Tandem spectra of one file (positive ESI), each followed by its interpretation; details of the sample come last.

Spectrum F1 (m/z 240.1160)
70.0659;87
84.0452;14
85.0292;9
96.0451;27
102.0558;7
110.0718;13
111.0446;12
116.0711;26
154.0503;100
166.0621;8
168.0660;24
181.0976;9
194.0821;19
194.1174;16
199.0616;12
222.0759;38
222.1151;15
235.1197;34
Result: Fragments with one fitting formula: 110.0718 C5H8N3+, 96.0451 C5H6NO+, 84.0452 C4H6NO+, 70.0659 C4H8N+. Commonly read as 70.0659 (proline immonium), though other structures fit. No confident formula. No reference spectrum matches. Retention time: 5.0 min.

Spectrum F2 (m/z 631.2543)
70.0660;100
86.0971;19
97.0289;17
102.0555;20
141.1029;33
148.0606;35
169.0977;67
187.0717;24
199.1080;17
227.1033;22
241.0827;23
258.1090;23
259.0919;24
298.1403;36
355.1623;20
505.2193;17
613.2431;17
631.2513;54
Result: Fragments with one fitting formula: 169.0977 C8H13N2O2+, 141.1029 C7H13N2O+, 102.0555 C4H8NO2+, 97.0289 C5H5O2+, 86.0971 C5H12N+, 70.0660 C4H8N+. Commonly read as 86.0971 (leucine or isoleucine immonium), 70.0660 (proline immonium), though other structures fit. No confident formula. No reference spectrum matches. Retention time: 5.0 min.

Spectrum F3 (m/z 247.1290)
69.0343;3
69.0707;4
70.0660;3
72.0816;7 <C4H10N+ (loss of C6H9NO5)>
81.0343;2
86.0972;100 <C5H12N+ (loss of C5H7NO5)>
87.1003;3
97.0291;8 <C5H5O2+ (loss of C5H14N2O3)>
98.0971;3
99.0447;3
102.0557;4
110.0719;5
115.0395;3
156.0776;8
194.0819;3
201.1256;11
229.1265;4
230.1397;25
Result: Likely formula C10H18N2O5 ([M+H]+, ion C10H19N2O5+). Class: Carboxylic acids and derivatives. Retention time: 5.1 min.
Possible structures for C10H18N2O5 [M+H]+ (probability): 0.07 Ile-Asp, CCC(C)C(N)C(=O)NC(CC(=O)O)C(=O)O; 0.04 Leu-Asp, CC(C)CC(N)C(=O)NC(CC(=O)O)C(=O)O; 0.89 other

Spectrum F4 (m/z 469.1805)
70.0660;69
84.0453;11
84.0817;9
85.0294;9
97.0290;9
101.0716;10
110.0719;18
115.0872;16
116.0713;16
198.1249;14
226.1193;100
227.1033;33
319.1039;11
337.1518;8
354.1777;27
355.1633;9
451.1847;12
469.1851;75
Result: Fragments with one fitting formula: 116.0713 C5H10NO2+, 115.0872 C5H11N2O+, 110.0719 C5H8N3+, 101.0716 C4H9N2O+, 97.0290 C5H5O2+, 85.0294 C4H5O2+, 84.0817 C5H10N+, 84.0453 C4H6NO+, 70.0660 C4H8N+. Commonly read as 110.0719 (histidine immonium), 70.0660 (proline immonium), though other structures fit. No confident formula. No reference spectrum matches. Retention time: 5.1 min.

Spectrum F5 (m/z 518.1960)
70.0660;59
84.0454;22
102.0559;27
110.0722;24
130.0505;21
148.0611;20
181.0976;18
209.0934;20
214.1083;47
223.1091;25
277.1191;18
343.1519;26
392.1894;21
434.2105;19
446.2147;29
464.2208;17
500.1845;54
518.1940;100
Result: Fragments with one fitting formula: 148.0611 C5H10NO4+, 130.0505 C5H8NO3+, 102.0559 C4H8NO2+, 84.0454 C4H6NO+, 70.0660 C4H8N+. Commonly read as 84.0454 (glutamate or glutamine fragment), 70.0660 (proline immonium), though other structures fit. No confident formula. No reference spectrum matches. Retention time: 5.1 min.

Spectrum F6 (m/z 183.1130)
69.0343;3 <C4H5O+ (loss of C5H10N2O)>
70.0660;2
72.9379;1
83.0501;1
86.0972;2
113.9643;5
123.0922;11 <C7H11N2+ (loss of C2H4O2)>
135.0922;9 <C8H11N2+ (loss of CH4O2)>
138.0666;8
138.1282;1
139.0871;3 <C7H11N2O+ (loss of C2H4O)>
141.9591;3
159.9694;1
165.0760;1
165.1028;54 <C9H13N2O+ (loss of H2O)>
166.0497;9
166.1059;1
183.1133;100 <C9H15N2O2+ (precursor)>
Result: Likely formula C9H14N2O2 ([M+H]+, ion C9H15N2O2+). Retention time: 5.1 min.

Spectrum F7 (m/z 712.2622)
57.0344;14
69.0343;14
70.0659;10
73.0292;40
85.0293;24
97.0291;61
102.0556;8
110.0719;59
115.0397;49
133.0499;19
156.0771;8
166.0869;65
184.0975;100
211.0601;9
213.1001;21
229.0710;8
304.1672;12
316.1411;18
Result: Fragments with one fitting formula: 156.0771 C6H10N3O2+, 115.0397 C5H7O3+, 110.0719 C5H8N3+, 102.0556 C4H8NO2+, 97.0291 C5H5O2+, 85.0293 C4H5O2+, 73.0292 C3H5O2+, 70.0659 C4H8N+, 69.0343 C4H5O+, 57.0344 C3H5O+. Commonly read as 110.0719 (histidine immonium), though other structures fit. No confident formula. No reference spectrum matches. Retention time: 5.1 min.

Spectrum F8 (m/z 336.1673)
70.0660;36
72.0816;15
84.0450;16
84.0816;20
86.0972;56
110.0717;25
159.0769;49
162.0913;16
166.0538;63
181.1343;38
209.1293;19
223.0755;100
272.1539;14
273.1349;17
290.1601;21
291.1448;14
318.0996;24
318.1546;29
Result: Fragments with one fitting formula: 159.0769 C6H11N2O3+, 110.0717 C5H8N3+, 86.0972 C5H12N+, 84.0816 C5H10N+, 84.0450 C4H6NO+, 72.0816 C4H10N+, 70.0660 C4H8N+. Commonly read as 110.0717 (histidine immonium), 86.0972 (leucine or isoleucine immonium), 84.0816 (lysine or pipecolate immonium), though other structures fit. Tentative formulas, best first: C15H22N5O4+ 0.49. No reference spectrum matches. Retention time: 5.2 min.

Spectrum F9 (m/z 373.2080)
70.0660;44 <C4H8N+>
72.0816;17 <C4H10N+>
84.0452;7 <C4H6NO+>
86.0972;6 <C5H12N+>
102.0557;8 <C4H8NO2+>
110.0719;7 <C5H8N3+>
116.0713;18 <C5H10NO2+>
141.1027;7 <C7H13N2O+>
150.0915;7 <C9H12NO+>
169.0978;15 <C8H13N2O2+>
173.0928;100 <C7H13N2O3+>
173.1285;15 <C8H17N2O2+>
212.0566;8 <C9H10NO5+ (loss of C7H19N3O)>
212.0922;16 <C10H14NO4+ (loss of C6H15N3O2)>
307.1858;7
325.1407;7
355.1535;17
356.1362;7
Result: Likely formula C16H28N4O6 ([M+H]+, ion C16H29N4O6+). Retention time: 5.2 min.

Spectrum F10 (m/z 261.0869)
70.0659;33 <C4H8N+ (loss of C4H10NNaO4S)>
72.0816;26 <C4H10N+ (loss of C4H8NNaO4S)>
81.0343;13 <C5H5O+ (loss of C3H13N2NaO3S)>
84.0816;17 <C5H10N+ (loss of C3H8NNaO4S)>
86.0972;74 <C5H12N+ (loss of C3H6NNaO4S)>
96.0451;91 <C5H6NO+ (loss of C3H12NNaO3S)>
108.0449;17 <C6H6NO+ (loss of C2H12NNaO3S)>
110.0718;12
112.1128;21 <C7H14N+ (loss of CH4NNaO4S)>
130.0504;13 <C5H8NO3+ (loss of C3H10NNaOS)>
130.0867;15 <C6H12NO2+ (loss of C2H6NNaO2S)>
138.0555;54 <C7H8NO2+ (loss of CH10NNaO2S)>
144.1024;35 <C7H14NO2+ (loss of CH4NNaO2S)>
158.1181;40 <C8H16NO2+ (loss of H2NNaO2S)>
162.0767;16 <C6H12NO4+ (loss of C2H6NNaS)>
166.0505;100
184.0971;13
215.1396;73
Result: Best ion formula, uncertain: C8H18N2NaO4S+. This spectrum alone may not be enough to confirm it. Retention time: 5.2 min.

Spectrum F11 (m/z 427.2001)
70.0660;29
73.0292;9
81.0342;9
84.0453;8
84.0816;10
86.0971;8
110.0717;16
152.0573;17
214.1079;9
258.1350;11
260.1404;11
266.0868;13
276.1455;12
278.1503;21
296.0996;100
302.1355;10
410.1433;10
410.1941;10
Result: Likely formula C17H31NO11 ([M+H]+, ion C17H32NO11+). The selected precursor is its M+1 isotope peak. Retention time: 5.3 min.

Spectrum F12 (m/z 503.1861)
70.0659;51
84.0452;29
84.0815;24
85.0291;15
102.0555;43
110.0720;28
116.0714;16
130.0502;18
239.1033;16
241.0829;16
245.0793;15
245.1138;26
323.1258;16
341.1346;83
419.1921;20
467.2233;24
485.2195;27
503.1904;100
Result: Mass differences fit C6H10O5 to 341.1346, C6H12O6 to 323.1258. Fragments with one fitting formula: 130.0502 C5H8NO3+, 116.0714 C5H10NO2+, 110.0720 C5H8N3+, 102.0555 C4H8NO2+, 85.0291 C4H5O2+, 84.0815 C5H10N+, 84.0452 C4H6NO+, 70.0659 C4H8N+. Commonly read as 110.0720 (histidine immonium), 84.0815 (lysine or pipecolate immonium), 84.0452 (glutamate or glutamine fragment), though other structures fit. Tentative formulas, best first: C21H31N2O12+ 0.21. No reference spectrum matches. Retention time: 5.3 min.

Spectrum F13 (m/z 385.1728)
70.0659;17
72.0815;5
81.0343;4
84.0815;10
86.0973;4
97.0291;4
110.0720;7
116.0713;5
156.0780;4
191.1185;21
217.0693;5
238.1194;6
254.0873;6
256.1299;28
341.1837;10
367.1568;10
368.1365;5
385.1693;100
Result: Mass differences fit CO2 to 341.1837. Fragments with one fitting formula: 116.0713 C5H10NO2+, 110.0720 C5H8N3+, 97.0291 C5H5O2+, 86.0973 C5H12N+, 84.0815 C5H10N+, 81.0343 C5H5O+, 72.0815 C4H10N+, 70.0659 C4H8N+. Commonly read as 110.0720 (histidine immonium), 84.0815 (lysine or pipecolate immonium), 70.0659 (proline immonium), though other structures fit. Tentative formulas, best first: C17H21N8O3+ 0.10. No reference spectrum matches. Retention time: 5.3 min.

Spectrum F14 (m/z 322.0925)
137.0602;44 <C8H9O2+ (loss of C7H7NO5)>
150.0553;100 <C8H8NO2+ (loss of C7H8O5)>
168.0660;58 <C8H10NO3+ (loss of C7H6O4)>
258.1341;6
304.1397;2
322.0917;4 <C15H16NO7+ (precursor)>
Result: Best ion formula, uncertain: C15H16NO7+. Retention time: 5.3 min.

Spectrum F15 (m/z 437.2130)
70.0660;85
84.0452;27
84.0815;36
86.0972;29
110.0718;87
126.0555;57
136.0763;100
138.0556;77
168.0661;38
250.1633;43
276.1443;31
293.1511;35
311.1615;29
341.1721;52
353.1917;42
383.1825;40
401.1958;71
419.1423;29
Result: Mass differences fit 3 H2O to 383.1825. Fragments with one fitting formula: 168.0661 C8H10NO3+, 138.0556 C7H8NO2+, 136.0763 C8H10NO+, 126.0555 C6H8NO2+, 110.0718 C5H8N3+, 86.0972 C5H12N+, 84.0815 C5H10N+, 84.0452 C4H6NO+, 70.0660 C4H8N+. Commonly read as 136.0763 (tyrosine immonium), 110.0718 (histidine immonium), 86.0972 (leucine or isoleucine immonium), though other structures fit. No confident formula. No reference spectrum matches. Retention time: 5.3 min.

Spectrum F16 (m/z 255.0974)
70.0659;38 <C4H8N+ (loss of C7H7NO5)>
81.0342;35 <C5H5O+ (loss of C6H10N2O4)>
84.0815;23 <C5H10N+ (loss of C6H5NO5)>
97.0290;27 <C5H5O2+ (loss of C6H10N2O3)>
98.0607;27 <C5H8NO+ (loss of C6H7NO4)>
112.0399;79 <C5H6NO2+ (loss of C6H9NO3)>
138.0554;22 <C7H8NO2+ (loss of C4H7NO3)>
156.0772;50
165.1028;46 <C9H13N2O+ (loss of C2H2O4)>
177.1024;57 <C10H13N2O+ (loss of CH2O4)>
178.0868;22 <C10H12NO2+ (loss of CH3NO3)>
185.0930;26 <C8H13N2O3+ (loss of C3H2O2)>
195.1133;57
196.0968;21 <C10H14NO3+ (loss of CHNO2)>
237.1243;71
238.0718;18 <C11H12NO5+ (loss of NH3)>
238.1079;34
255.0997;100 <C11H15N2O5+ (precursor)>
Result: Best ion formula, uncertain: C11H15N2O5+. This ion alone may not settle the call. Retention time: 5.3 min.

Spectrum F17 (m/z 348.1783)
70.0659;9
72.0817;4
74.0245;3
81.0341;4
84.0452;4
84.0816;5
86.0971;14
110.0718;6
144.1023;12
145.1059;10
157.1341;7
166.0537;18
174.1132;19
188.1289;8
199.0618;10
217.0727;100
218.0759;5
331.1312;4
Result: Fragments with one fitting formula: 174.1132 C8H16NO3+, 157.1341 C8H17N2O+, 144.1023 C7H14NO2+, 110.0718 C5H8N3+, 86.0971 C5H12N+, 70.0659 C4H8N+. No confident formula. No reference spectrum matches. Retention time: 5.3 min.

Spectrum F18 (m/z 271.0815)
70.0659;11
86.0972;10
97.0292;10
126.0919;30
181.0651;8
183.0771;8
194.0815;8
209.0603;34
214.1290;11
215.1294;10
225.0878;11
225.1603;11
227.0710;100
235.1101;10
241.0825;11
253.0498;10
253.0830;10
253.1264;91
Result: Fragments with one fitting formula: 97.0292 C5H5O2+, 70.0659 C4H8N+. No confident formula. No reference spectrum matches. Retention time: 5.3 min.

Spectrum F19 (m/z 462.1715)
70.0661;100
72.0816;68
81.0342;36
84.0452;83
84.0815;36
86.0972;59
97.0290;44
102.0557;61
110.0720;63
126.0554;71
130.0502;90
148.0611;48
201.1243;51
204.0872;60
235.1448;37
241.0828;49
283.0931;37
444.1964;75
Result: Tentative formulas, best first: C18H28N3O11+ 0.62. Top candidate: [M+H]+ of C18H27N3O11. Under C18H28N3O11+: fragment formulas: 283.0931 C12H15N2O6+, 241.0828 C10H13N2O5+, 235.1448 C13H19N2O2+, 204.0872 C8H14NO5+, 201.1243 C9H17N2O3+, 148.0611 C5H10NO4+, 130.0502 C5H8NO3+, 126.0554 C6H8NO2+, 110.0720 C5H8N3+, 102.0557 C4H8NO2+, 97.0290 C5H5O2+, 86.0972 C5H12N+, 84.0815 C5H10N+, 84.0452 C4H6NO+, 81.0342 C5H5O+, 72.0816 C4H10N+, 70.0661 C4H8N+. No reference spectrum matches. Retention time: 5.3 min.

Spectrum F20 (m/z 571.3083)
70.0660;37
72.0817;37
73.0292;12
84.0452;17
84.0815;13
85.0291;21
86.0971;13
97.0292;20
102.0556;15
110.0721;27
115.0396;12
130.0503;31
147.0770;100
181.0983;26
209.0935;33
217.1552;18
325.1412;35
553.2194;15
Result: Fragments with one fitting formula: 147.0770 C5H11N2O3+, 130.0503 C5H8NO3+, 115.0396 C5H7O3+, 110.0721 C5H8N3+, 102.0556 C4H8NO2+, 97.0292 C5H5O2+, 86.0971 C5H12N+, 85.0291 C4H5O2+, 84.0815 C5H10N+, 84.0452 C4H6NO+, 73.0292 C3H5O2+, 72.0817 C4H10N+, 70.0660 C4H8N+. Commonly read as 110.0721 (histidine immonium), 84.0452 (glutamate or glutamine fragment), 70.0660 (proline immonium), though other structures fit. Tentative formulas, best first: C25H43N6O9+ 0.18. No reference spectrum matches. Retention time: 5.3 min.

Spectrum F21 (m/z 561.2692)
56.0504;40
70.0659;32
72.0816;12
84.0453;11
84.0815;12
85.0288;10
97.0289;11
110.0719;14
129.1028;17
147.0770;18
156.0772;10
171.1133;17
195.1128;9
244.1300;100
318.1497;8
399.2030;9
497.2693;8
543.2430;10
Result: Fragments with one fitting formula: 171.1133 C8H15N2O2+, 156.0772 C6H10N3O2+, 147.0770 C5H11N2O3+, 129.1028 C6H13N2O+, 110.0719 C5H8N3+, 97.0289 C5H5O2+, 85.0288 C4H5O2+, 84.0815 C5H10N+, 84.0453 C4H6NO+, 72.0816 C4H10N+, 70.0659 C4H8N+, 56.0504 C3H6N+. Commonly read as 70.0659 (proline immonium), though other structures fit. No confident formula. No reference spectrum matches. Retention time: 5.4 min.

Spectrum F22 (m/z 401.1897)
70.0660;74 <C4H8N+>
72.0816;43 <C4H10N+>
84.0816;21 <C5H10N+>
86.0972;45 <C5H12N+>
110.0603;100 <C6H8NO+>
130.0868;34 <C6H12NO2+>
173.0927;38 <C7H13N2O3+>
175.1195;64
197.1293;25 <C10H17N2O2+>
199.1810;24 <C11H23N2O+>
225.1605;21 <C12H21N2O2+ (loss of C4H9NaO6)>
226.1639;39
251.1032;28
269.1143;35
302.1353;25
317.1144;79
383.1482;26
383.2107;67
Result: Likely formula C16H30N2O8 ([M+Na]+, ion C16H30N2NaO8+). This ion alone may not settle the call. Retention time: 5.4 min.

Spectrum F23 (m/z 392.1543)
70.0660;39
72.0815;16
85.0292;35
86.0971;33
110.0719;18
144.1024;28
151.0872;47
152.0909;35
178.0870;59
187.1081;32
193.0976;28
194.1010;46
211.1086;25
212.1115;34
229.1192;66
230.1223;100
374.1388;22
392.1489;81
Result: Fragments with one fitting formula: 151.0872 C8H11N2O+, 144.1024 C7H14NO2+, 110.0719 C5H8N3+, 86.0971 C5H12N+, 85.0292 C4H5O2+, 72.0815 C4H10N+, 70.0660 C4H8N+. Commonly read as 110.0719 (histidine immonium), 86.0971 (leucine or isoleucine immonium), 70.0660 (proline immonium), though other structures fit. No confident formula. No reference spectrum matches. Retention time: 5.5 min.

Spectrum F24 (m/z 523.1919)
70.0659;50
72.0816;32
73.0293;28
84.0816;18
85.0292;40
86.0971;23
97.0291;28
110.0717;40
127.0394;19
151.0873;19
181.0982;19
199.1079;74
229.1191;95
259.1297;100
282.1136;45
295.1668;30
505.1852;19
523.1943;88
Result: Mass differences fit H2O to 505.1852. Tentative formulas, best first: C24H31N2O11+ 0.69. Under C24H31N2O11+: fragments: 505.1852 C24H29N2O10+, 295.1668 C15H23N2O4+, 282.1136 C17H16NO3+, 259.1297 C11H19N2O5+, 229.1191 C10H17N2O4+, 199.1079 C9H15N2O3+, 181.0982 C9H13N2O2+, 151.0873 C8H11N2O+, 127.0394 C6H7O3+, 97.0291 C5H5O2+, 86.0971 C5H12N+, 85.0292 C4H5O2+, 84.0816 C5H10N+, 73.0293 C3H5O2+, 72.0816 C4H10N+, 70.0659 C4H8N+. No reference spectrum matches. Retention time: 5.5 min.

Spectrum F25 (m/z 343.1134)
70.0660;17 <C4H8N+>
72.0816;100 <C4H10N+>
86.0972;14 <C5H12N+>
117.1028;31 <C5H13N2O+>
150.0918;48 <C9H12NO+ (loss of C5H7NO7)>
168.0658;14 <C8H10NO3+ (loss of C6H9NO5)>
182.1181;43 <C10H16NO2+ (loss of C4H3NO6)>
194.0818;15 <C10H12NO3+ (loss of C4H7NO5)>
198.1130;29 <C10H16NO3+ (loss of C4H3NO5)>
211.1083;22 <C10H15N2O3+ (loss of C4H4O5)>
212.0925;22 <C10H14NO4+ (loss of C4H5NO4)>
228.1350;26
295.1663;61
297.1095;17 <C13H17N2O6+ (loss of CH2O2)>
308.1138;21
325.1781;18
326.1245;23
343.1130;31 <C14H19N2O8+ (precursor)>
Result: Best ion formula, uncertain: C14H19N2O8+. Retention time: 5.5 min.

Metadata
Source given for the study: cereal vinegar sediment (food)
Instrument: Q Exactive HF-X
Study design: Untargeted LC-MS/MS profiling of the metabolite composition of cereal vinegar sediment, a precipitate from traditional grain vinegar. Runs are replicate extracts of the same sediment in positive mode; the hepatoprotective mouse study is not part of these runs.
Method: positive mode, HSS T3, Q Exactive HF-X
Material: cereal vinegar sediment
Extract: 80% methanol
Dataset: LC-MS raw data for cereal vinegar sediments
Tags: cereal vinegar sediment, LC-MS
